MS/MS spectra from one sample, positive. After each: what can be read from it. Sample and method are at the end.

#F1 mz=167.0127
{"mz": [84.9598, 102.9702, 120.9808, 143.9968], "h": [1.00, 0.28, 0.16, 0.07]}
Reads as inorganic or metal-containing ion. Estimated probability 0.80. Elutes at 5.6 min.

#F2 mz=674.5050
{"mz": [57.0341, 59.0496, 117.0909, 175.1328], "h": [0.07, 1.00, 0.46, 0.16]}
Main product ions: 175.1328 C9H19O3+, 117.0909 C6H13O2+, 59.0496 C3H7O+. [M+NH4]+ of C33H68O12, probably PPG (11), CC(O)COC(C)COC(C)COC(C)COC(C)COC(C)COC(C)COC(C)COC(C)COC(C)COC(C)CO. Likely class: Organooxygen compounds. Estimated probability 0.83. Elutes at 5.6 min.
Chance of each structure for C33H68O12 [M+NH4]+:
PPG (11), CC(O)COC(C)COC(C)COC(C)COC(C)COC(C)COC(C)COC(C)COC(C)COC(C)COC(C)CO (83%)
something else (17%)

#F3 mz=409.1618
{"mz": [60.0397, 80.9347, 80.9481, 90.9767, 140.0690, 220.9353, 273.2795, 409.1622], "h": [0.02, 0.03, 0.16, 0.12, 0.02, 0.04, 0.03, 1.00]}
Ion formula C22H26NaO6+; adduct and structure open. Another ion of the same compound would help confirm this. Elutes at 5.6 min.

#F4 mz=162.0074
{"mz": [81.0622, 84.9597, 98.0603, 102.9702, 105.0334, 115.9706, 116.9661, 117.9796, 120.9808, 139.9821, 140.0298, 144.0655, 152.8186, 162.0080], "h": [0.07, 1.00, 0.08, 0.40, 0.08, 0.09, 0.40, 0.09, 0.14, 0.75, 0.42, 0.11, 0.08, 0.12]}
Reads as inorganic or metal-containing ion. This scan alone may not settle the call. Estimated probability 0.78. Elutes at 5.6 min.

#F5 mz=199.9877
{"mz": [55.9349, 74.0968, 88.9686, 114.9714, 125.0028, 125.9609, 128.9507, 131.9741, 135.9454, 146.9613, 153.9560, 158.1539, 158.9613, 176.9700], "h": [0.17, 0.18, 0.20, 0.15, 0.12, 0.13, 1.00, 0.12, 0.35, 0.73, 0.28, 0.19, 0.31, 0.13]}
Reads as inorganic or metal-containing ion. Estimated probability 0.80. Elutes at 5.7 min.

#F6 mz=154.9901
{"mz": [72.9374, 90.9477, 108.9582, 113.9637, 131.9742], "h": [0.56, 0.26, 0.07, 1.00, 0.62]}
Reads as inorganic or metal-containing ion. Estimated probability 0.80. Elutes at 5.7 min.

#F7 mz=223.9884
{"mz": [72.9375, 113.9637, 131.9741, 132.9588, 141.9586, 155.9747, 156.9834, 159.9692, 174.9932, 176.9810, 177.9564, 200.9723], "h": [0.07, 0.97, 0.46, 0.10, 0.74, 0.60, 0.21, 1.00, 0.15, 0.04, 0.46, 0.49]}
Reads as inorganic or metal-containing ion. Estimated probability 0.80. Elutes at 5.7 min.

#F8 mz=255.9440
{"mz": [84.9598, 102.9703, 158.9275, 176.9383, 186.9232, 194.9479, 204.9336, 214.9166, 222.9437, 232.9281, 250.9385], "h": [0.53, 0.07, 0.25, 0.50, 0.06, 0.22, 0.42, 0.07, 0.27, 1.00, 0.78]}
Reads as inorganic or metal-containing ion. Estimated probability 0.80. Elutes at 5.7 min.

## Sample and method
This injection: a blank or control run
